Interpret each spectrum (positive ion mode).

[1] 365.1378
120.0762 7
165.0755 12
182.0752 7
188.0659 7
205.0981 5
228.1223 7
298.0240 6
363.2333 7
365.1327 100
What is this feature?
[M+Na]+ of C20H22O5; a weak lead is Di(propylene glycol) dibenzoate, CC(COCC(C)OC(=O)c1ccccc1)OC(=O)c1ccccc1 or something close to it. Another ion of the same compound would help confirm this. Estimated probability 0.53. Retention time: 0.8 min.
Assigned peaks: 165.0755: C6H13O5+ | 365.1327: C20H22NaO5+ precursor

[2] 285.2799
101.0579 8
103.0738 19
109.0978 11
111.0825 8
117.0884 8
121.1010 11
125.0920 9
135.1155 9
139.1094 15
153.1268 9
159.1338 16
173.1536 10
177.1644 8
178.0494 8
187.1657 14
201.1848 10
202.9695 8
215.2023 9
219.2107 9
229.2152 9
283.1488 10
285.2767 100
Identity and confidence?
Best ion formula, uncertain: C18H37O2+. Retention time: 0.8 min.

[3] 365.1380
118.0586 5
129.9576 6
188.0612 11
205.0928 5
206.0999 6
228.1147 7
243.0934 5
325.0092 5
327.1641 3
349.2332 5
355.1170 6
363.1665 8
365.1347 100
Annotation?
Best ion formula, uncertain: C20H22NaO5+. Another ion of the same compound would help confirm this. Retention time: 0.8 min.

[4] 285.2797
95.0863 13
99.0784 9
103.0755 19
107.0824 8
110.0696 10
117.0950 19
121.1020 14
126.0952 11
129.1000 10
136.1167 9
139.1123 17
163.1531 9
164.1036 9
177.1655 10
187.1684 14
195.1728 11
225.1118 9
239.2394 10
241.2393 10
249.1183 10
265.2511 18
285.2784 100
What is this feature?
Best ion formula, uncertain: C18H37O2+. Retention time: 1.0 min.

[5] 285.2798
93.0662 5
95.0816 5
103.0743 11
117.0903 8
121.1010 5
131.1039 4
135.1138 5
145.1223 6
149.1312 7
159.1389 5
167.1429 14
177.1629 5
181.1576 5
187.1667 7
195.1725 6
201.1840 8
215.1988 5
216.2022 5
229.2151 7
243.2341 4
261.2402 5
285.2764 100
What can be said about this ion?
Best ion formula, uncertain: C18H37O2+. Retention time: 1.0 min.

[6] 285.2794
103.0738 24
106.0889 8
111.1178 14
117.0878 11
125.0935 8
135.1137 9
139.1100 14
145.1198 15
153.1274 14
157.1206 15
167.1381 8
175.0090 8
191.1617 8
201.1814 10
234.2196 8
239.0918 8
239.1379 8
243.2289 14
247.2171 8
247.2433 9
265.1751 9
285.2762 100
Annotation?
[M+H]+ of C18H36O2; a weak lead is Methyl heptadecanoate, CCCCCCCCCCCCCCCCC(=O)OC or something close to it. Retention time: 1.0 min.

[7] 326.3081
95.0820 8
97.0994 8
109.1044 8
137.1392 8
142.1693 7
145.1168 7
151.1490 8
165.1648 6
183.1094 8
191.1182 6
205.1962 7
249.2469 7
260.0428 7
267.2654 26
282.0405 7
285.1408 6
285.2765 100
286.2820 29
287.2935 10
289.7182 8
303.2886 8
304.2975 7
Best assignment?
Best ion formula, uncertain: C20H40NO2+. Estimated probability 0.60. Retention time: 1.0 min.
Assigned peaks: 97.0994: C7H13+ | 151.1490: C11H19+ (loss of C9H21NO2) | 165.1648: C12H21+ (loss of C8H19NO2) | 267.2654: C18H35O+ (loss of C2H5NO) | 285.2765: C18H37O2+ (loss of C2H3N) | 287.2935: C18H39O2+ (loss of C2HN)

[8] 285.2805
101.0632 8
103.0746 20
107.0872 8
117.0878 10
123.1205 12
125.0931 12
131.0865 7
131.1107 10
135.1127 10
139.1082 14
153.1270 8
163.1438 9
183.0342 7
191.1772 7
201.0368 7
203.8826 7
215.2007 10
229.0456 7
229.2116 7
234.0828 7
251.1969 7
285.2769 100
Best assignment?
Ion formula C18H37O2+; adduct and structure open. A better scan would help confirm this. Retention time: 1.2 min.

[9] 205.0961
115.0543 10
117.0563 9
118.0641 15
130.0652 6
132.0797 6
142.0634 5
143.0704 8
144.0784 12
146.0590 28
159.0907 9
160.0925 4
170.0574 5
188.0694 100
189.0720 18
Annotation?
[M+H]+ of C11H12N2O2, probably Tryptophan, NC(Cc1c[nH]c2ccccc12)C(=O)O. Likely class: Indoles and derivatives. Estimated probability 0.82. Retention time: 1.2 min.
Chance of each structure for C11H12N2O2 [M+H]+: Tryptophan, NC(Cc1c[nH]c2ccccc12)C(=O)O 0.82 | not listed 0.18
Assigned peaks: 115.0543: C9H7+ (loss of C2H6N2O2) | 118.0641: C8H8N+ (loss of C3H5NO2) | 130.0652: C9H8N+ indolylmethyl (quinolinium) | 132.0797: C9H10N+ (loss of C2H3NO2) | 142.0634: C10H8N+ (loss of CH5NO2) | 144.0784: C10H10N+ (loss of CH3NO2) | 146.0590: C9H8NO+ (loss of C2H5NO) | 159.0907: C10H11N2+ tryptophan immonium | 170.0574: C11H8NO+ (loss of H2O + NH3) | 188.0694: C11H10NO2+ (loss of NH3)

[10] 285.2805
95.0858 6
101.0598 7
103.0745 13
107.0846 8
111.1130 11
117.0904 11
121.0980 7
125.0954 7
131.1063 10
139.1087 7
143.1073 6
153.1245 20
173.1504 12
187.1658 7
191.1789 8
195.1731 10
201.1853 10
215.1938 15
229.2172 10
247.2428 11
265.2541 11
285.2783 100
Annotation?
Best ion formula, uncertain: C18H37O2+. Retention time: 1.3 min.

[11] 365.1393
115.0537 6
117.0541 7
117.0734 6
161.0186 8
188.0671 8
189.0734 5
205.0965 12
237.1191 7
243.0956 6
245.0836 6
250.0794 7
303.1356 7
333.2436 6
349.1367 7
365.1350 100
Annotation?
Best ion formula, uncertain: C20H22NaO5+. Another ion of the same compound would help confirm this. Estimated probability 0.64. Retention time: 1.4 min.
Assigned peaks: 115.0537: C9H7+ | 117.0541: C5H9O3+ | 161.0186: C7H6NaO3+ | 243.0956: C13H16NaO3+ (loss of C7H6O2) | 303.1356: C19H20NaO2+ (loss of CH2O3) | 365.1350: C20H22NaO5+ precursor

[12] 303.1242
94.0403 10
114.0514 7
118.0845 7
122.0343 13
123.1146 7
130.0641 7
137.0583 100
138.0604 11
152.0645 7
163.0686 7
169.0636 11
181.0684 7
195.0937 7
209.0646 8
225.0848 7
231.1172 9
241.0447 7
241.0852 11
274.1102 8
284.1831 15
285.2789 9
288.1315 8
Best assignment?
Likely formula C17H18O5 ([M+H]+, ion C17H19O5+). A better scan would help confirm this. Estimated probability 0.80. Retention time: 2.1 min.
Assigned peaks: 123.1146: C9H15+ (loss of C8H4O5) | 137.0583: C8H9O2+ (loss of C9H10O3) | 169.0636: C12H9O+ (loss of C5H10O4) | 241.0852: C15H13O3+ (loss of C2H6O2)

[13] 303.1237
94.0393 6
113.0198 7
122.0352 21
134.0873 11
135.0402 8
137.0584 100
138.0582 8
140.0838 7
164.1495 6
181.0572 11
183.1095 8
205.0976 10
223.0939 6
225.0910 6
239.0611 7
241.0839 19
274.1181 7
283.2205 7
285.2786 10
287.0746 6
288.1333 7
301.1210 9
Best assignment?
Best ion formula, uncertain: C17H19O5+. Estimated probability 0.60. Retention time: 2.1 min.
Assigned peaks: 137.0584: C8H9O2+ (loss of C9H10O3) | 205.0976: C16H13+ (loss of CH6O5) | 223.0939: C12H15O4+ (loss of C5H4O) | 225.0910: C15H13O2+ (loss of C2H6O3) | 241.0839: C15H13O3+ (loss of C2H6O2)

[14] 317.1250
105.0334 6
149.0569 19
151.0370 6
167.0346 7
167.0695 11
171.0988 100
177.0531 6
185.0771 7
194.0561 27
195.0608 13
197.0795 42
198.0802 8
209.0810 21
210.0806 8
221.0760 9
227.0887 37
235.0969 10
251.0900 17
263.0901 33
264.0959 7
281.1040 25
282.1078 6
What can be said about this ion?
Best ion formula, uncertain: C14H21O8+. May be an in-source fragment. Estimated probability 0.87. Retention time: 2.2 min.
Assigned peaks: 105.0334: C7H5O+ | 151.0370: C8H7O3+ (loss of C6H14O5) | 167.0346: C8H7O4+ (loss of C6H14O4) | 167.0695: C9H11O3+ (loss of C5H10O5) | 171.0988: C9H15O3+ (loss of C5H6O5) | 197.0795: C10H13O4+ (loss of C4H8O4) | 209.0810: C11H13O4+ (loss of C3H8O4) | 227.0887: C11H15O5+ (loss of C3H6O3) | 235.0969: C13H15O4+ (loss of CH6O4) | 251.0900: C13H15O5+ (loss of CH6O3) | 263.0901: C14H15O5+ (loss of 3 H2O)

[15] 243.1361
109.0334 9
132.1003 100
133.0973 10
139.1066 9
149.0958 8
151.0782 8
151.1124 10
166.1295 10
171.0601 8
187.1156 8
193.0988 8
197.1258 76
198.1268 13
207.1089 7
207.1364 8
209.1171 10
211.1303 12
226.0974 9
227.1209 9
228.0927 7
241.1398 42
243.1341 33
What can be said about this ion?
Best ion formula, uncertain: C11H19N2O4+. Likely class: Carboxylic acids and derivatives. Estimated probability 0.61. Retention time: 2.4 min.
Chance of each structure for C11H18N2O4 [M+H]+: Pyroglutamylleucine, CC(C)CC(NC(=O)C1CCC(=O)N1)C(=O)O 0.29 | PyroglutamylIsoleucine, CCC(C)C(NC(=O)C1CCC(=O)N1)C(=O)O 0.05 | not listed 0.66
Assigned peaks: 132.1003: C6H14NO2+ (loss of C5H5NO2) | 133.0973: C5H13N2O2+ (loss of C6H6O2) | 149.0958: C10H13O+ (loss of CH6N2O3) | 151.1124: C10H15O+ (loss of CH4N2O3) | 197.1258: C10H17N2O2+ (loss of CH2O2) | 243.1341: C11H19N2O4+ precursor

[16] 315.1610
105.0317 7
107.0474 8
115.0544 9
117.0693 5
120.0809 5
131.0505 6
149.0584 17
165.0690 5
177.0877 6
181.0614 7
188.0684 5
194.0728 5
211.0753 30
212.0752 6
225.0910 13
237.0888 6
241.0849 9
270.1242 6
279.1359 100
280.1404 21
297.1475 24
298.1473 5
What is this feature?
Likely metal adduct ion. Estimated probability 0.55. Retention time: 2.7 min.

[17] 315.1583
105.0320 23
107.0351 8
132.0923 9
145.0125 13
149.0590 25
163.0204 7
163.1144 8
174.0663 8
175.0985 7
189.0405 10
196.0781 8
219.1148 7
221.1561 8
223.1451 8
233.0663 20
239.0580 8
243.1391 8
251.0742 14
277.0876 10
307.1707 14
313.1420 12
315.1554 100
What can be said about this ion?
Best ion formula, uncertain: C19H23O4+. A better scan would help confirm this. Retention time: 2.9 min.

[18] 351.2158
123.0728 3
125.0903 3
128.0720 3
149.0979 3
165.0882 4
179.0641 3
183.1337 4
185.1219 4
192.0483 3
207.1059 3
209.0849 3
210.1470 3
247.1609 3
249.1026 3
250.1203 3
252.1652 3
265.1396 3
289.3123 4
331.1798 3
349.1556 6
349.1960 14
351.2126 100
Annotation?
Best ion formula, uncertain: C18H32NaO5+. Another ion of the same compound would help confirm this. Retention time: 3.8 min.

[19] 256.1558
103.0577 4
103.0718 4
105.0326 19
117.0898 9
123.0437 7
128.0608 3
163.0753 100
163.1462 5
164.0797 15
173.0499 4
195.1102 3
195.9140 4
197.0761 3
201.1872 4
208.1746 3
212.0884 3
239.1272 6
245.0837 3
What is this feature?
Best ion formula, uncertain: C13H22NO4+. A better scan would help confirm this. Estimated probability 0.74. Retention time: 4.1 min.
Assigned peaks: 105.0326: C7H5O+ (loss of C6H17NO3) | 117.0898: C6H13O2+ (loss of C7H9NO2) | 123.0437: C7H7O2+ (loss of C6H15NO2) | 163.0753: C10H11O2+ (loss of C3H11NO2) | 163.1462: C12H19+ (loss of CH3NO4) | 239.1272: C13H19O4+ (loss of NH3)

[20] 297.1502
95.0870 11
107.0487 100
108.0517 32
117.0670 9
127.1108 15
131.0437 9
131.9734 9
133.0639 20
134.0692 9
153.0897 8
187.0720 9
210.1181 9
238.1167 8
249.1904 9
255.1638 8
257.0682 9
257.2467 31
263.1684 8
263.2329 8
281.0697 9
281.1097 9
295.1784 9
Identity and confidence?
Best ion formula, uncertain: C19H21O3+. Estimated probability 0.77. Retention time: 4.4 min.
Chance of each structure for C19H20O3 [M+H]+: Platyphyllenone, O=C(C=CCCc1ccc(O)cc1)CCc1ccc(O)cc1 0.15 | not listed 0.85
Assigned peaks: 107.0487: C7H7O+ (loss of C12H14O2) | 127.1108: C8H15O+ (loss of C11H6O2) | 133.0639: C9H9O+ (loss of C10H12O2) | 153.0897: C9H13O2+ (loss of C10H8O)

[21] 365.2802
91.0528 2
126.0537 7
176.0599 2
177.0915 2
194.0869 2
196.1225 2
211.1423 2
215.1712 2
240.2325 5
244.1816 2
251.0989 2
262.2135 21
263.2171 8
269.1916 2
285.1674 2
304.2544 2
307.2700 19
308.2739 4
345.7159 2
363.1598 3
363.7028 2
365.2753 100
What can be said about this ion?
[M+Na]+ of C19H38N2O3; a weak lead is Lauramidopropyl betaine, CCCCCCCCCCCC(=O)NCCC[N+](C)(C)CC(=O)[O-] or something close to it. A better scan would help confirm this. Estimated probability 0.50. Retention time: 4.6 min.
Chance of each structure for C19H38N2O3 [M+Na]+: Lauramidopropyl betaine, CCCCCCCCCCCC(=O)NCCC[N+](C)(C)CC(=O)[O-] 0.50 | not listed 0.50
Assigned peaks: 177.0915: C11H13O2+ (loss of C8H25N2NaO) | 240.2325: C15H30NO+ (loss of C4H8NNaO2) | 365.2753: C19H38N2NaO3+ precursor

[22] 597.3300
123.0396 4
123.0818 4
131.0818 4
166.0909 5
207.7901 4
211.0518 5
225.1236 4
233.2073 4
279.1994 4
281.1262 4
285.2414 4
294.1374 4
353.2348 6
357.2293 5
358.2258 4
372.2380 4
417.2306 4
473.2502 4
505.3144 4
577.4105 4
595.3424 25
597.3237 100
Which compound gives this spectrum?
Best ion formula, uncertain: C29H50NaO11+. Another ion of the same compound would help confirm this. Retention time: 5.1 min.

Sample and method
Organism: Homo sapiens
MS platform: maXis
Study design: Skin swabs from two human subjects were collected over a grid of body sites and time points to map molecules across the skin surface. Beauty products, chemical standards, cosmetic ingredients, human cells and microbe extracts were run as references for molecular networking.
Material: skin swab
Dataset: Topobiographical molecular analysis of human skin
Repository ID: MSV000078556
